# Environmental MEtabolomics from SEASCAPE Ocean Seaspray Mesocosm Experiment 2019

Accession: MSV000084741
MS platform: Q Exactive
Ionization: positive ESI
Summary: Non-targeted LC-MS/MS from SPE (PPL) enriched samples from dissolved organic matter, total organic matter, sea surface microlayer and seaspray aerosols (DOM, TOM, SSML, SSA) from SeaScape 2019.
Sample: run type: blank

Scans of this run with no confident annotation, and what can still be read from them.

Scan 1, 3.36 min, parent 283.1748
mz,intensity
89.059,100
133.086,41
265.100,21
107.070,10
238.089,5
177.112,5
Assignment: Likely Hexaethylene glycol, OCCOCCOCCOCCOCCOCCO (C12H26O7, [M+H]+). Likely class: Organooxygen compounds. (p = 0.72).
Peak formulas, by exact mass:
- 177.112 = C8H17O4+ (loss of C4H10O3)
- 133.086 = C6H13O3+ (loss of C6H14O4)
- 107.070 = C4H11O3+ (loss of C8H16O4)
- 89.059 = C4H9O2+ (loss of C8H18O5)
Chance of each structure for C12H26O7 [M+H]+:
- Hexaethylene glycol, OCCOCCOCCOCCOCCOCCO, p=72%
- something else, p=28%

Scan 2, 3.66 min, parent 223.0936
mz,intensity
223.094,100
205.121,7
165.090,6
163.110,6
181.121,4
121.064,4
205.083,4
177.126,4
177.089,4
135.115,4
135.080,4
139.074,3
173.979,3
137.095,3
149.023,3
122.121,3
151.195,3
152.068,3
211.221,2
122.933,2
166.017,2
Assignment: Tentative composition C10H16NaO4+. A better scan would help confirm this.

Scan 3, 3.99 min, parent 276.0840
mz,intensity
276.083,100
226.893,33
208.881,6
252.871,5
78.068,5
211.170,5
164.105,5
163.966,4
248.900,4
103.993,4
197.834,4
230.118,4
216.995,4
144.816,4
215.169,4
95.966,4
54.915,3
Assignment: Composition C12H15NNaO5+; not identified further. This ion alone may not settle the call.

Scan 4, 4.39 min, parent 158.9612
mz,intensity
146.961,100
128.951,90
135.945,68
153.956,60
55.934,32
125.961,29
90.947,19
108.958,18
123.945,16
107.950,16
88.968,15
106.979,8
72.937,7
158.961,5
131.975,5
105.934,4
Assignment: Likely inorganic or metal-containing ion. (p = 0.80)

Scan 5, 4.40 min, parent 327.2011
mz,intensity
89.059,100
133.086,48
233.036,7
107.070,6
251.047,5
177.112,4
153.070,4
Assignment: [M+H]+ of C14H30O8; best candidate, uncertain: heptaethylene glycol, OCCOCCOCCOCCOCCOCCOCCO. Likely class: Organooxygen compounds. (p = 0.57).
Peak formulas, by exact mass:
- 177.112 = C8H17O4+ (loss of C6H14O4)
- 153.070 = C12H9+ (loss of C2H22O8)
- 133.086 = C6H13O3+ (loss of C8H18O5)
- 107.070 = C4H11O3+
- 89.059 = C4H9O2+
Chance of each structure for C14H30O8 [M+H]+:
- heptaethylene glycol, OCCOCCOCCOCCOCCOCCOCCO, p=57%
- something else, p=43%

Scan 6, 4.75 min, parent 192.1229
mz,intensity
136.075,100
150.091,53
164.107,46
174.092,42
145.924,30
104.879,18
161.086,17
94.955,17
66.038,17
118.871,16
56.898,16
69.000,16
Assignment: Tentative composition C8H18NO4+. A better scan would help confirm this.

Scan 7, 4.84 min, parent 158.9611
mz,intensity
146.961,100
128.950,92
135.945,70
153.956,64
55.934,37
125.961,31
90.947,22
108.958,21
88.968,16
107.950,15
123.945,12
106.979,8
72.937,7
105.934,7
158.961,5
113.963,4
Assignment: Likely inorganic or metal-containing ion. (p = 0.80)

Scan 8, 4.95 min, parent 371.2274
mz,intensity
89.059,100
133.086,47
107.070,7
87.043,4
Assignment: Likely Octaethylene glycol, OCCOCCOCCOCCOCCOCCOCCOCCO (C16H34O9, [M+H]+). Likely class: Organooxygen compounds. (p = 0.78).
Peak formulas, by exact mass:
- 133.086 = C6H13O3+
- 107.070 = C4H11O3+
- 89.059 = C4H9O2+
- 87.043 = C4H7O2+
Chance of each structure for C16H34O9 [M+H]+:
- Octaethylene glycol, OCCOCCOCCOCCOCCOCCOCCOCCO, p=78%
- something else, p=22%

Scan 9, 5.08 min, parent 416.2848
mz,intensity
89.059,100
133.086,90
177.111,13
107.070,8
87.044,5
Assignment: C18H42NO9+; most likely C18H38O9 as [M+NH4]+. No structure assigned. Likely class: Organooxygen compounds. (p = 0.81).
Peak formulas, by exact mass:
- 177.111 = C8H17O4+
- 133.086 = C6H13O3+
- 107.070 = C4H11O3+
- 89.059 = C4H9O2+
- 87.044 = C4H7O2+
Chance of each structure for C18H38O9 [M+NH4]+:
- 3,6,9,12,15,18,21,24-octaoxahexacosan-1-ol, CCOCCOCCOCCOCCOCCOCCOCCOCCO, p=41%
- something else, p=59%

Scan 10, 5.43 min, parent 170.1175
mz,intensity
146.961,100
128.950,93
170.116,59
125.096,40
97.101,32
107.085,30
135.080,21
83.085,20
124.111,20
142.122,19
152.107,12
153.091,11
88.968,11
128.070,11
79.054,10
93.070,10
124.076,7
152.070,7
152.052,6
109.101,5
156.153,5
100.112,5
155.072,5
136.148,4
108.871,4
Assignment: Composition C9H16NO2+; not identified further. (p = 0.99).
Peak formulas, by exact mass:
- 170.116 = C9H16NO2+ (precursor)
- 153.091 = C9H13O2+ (loss of NH3)
- 152.107 = C9H14NO+ (loss of H2O)
- 142.122 = C8H16NO+ (loss of CO)
- 135.080 = C9H11O+ (loss of H2O + NH3)
- 128.070 = C6H10NO2+ (loss of C3H6)
- 125.096 = C8H13O+ (loss of CH3NO)
- 124.111 = C8H14N+ (loss of CH2O2)
- 124.076 = C7H10NO+ (loss of C2H6O)
- 109.101 = C8H13+ (loss of CH3NO2)
- 107.085 = C8H11+ (loss of CH5NO2)
- 100.112 = C6H14N+ (loss of C3H2O2)
- 97.101 = C7H13+ (loss of C2H3NO2)
- 93.070 = C7H9+ (loss of C2H7NO2)
- 83.085 = C6H11+ (loss of C3H5NO2)
- 79.054 = C6H7+ (loss of C3H9NO2)

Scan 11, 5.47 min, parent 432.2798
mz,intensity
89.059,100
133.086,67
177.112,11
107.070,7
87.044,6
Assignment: Likely Nonaethylene glycol, OCCOCCOCCOCCOCCOCCOCCOCCOCCO (C18H38O10, [M+NH4]+). Likely class: Organooxygen compounds. (p = 0.86).
Peak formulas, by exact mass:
- 177.112 = C8H17O4+
- 133.086 = C6H13O3+
- 107.070 = C4H11O3+
- 89.059 = C4H9O2+
- 87.044 = C4H7O2+
Chance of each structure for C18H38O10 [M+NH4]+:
- Nonaethylene glycol, OCCOCCOCCOCCOCCOCCOCCOCCOCCO, p=86%
- something else, p=14%

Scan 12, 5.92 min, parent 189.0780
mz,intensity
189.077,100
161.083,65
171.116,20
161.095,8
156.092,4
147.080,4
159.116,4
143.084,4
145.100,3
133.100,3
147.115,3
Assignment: Neutral losses: CO to 161.083.

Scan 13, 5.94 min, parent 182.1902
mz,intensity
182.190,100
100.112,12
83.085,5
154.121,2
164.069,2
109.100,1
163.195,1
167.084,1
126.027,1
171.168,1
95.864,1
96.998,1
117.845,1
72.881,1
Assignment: Composition C12H24N+; not identified further. A better scan would help confirm this. (p = 0.98).
Peak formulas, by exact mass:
- 182.190 = C12H24N+ (precursor)
- 109.100 = C8H13+ (loss of C4H11N)
- 100.112 = C6H14N+ (loss of C6H10)
- 83.085 = C6H11+ (loss of C6H13N)

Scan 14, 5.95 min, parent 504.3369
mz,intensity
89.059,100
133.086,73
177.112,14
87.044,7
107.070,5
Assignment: [M+NH4]+ of C22H46O11; best candidate, uncertain: CCOCCOCCOCCOCCOCCOCCOCCOCCOCCOCCO. Likely class: Organooxygen compounds. (p = 0.62).
Peak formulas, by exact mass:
- 177.112 = C8H17O4+
- 133.086 = C6H13O3+
- 107.070 = C4H11O3+
- 89.059 = C4H9O2+
- 87.044 = C4H7O2+
Chance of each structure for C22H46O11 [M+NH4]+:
- CCOCCOCCOCCOCCOCCOCCOCCOCCOCCOCCO, p=62%
- OCCOCCOCCOCCOCCCCOCCOCCOCCOCCOCCO, p=3%
- something else, p=35%

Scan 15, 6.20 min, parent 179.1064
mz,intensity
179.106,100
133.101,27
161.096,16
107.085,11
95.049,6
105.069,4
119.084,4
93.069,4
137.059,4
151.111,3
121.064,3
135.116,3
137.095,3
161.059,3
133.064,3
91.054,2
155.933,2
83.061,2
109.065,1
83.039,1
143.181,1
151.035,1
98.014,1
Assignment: C11H15O2+; most likely C11H14O2 as [M+H]+. No structure assigned. (p = 0.75).
Peak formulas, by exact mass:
- 179.106 = C11H15O2+ (precursor)
- 161.096 = C11H13O+ (loss of H2O)
- 151.111 = C10H15O+ (loss of CO)
- 137.095 = C9H13O+ (loss of C2H2O)
- 137.059 = C8H9O2+ (loss of C3H6)
- 135.116 = C10H15+ (loss of CO2)
- 133.101 = C10H13+ (loss of CH2O2)
- 133.064 = C9H9O+ (loss of C2H6O)
- 121.064 = C8H9O+ (loss of C3H6O)
- 119.084 = C9H11+ (loss of C2H4O2)
- 109.065 = C7H9O+ (loss of C4H6O)
- 107.085 = C8H11+ (loss of C3H4O2)
- 105.069 = C8H9+ (loss of C3H6O2)
- 95.049 = C6H7O+ (loss of C5H8O)
- 93.069 = C7H9+ (loss of C4H6O2)
- 91.054 = C7H7+ (loss of C4H8O2)
Chance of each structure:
- Loliolide, CC1(C)CC(O)CC2(C)OC(=O)C=C12 as [M+H-H2O]+, p=19%
- 4a,7-dimethyl-6,8a-dihydro-5H-chromen-2-one, CC1=CC2OC(=O)C=CC2(C)CC1 as [M+H]+, p=4%
- something else, p=77%
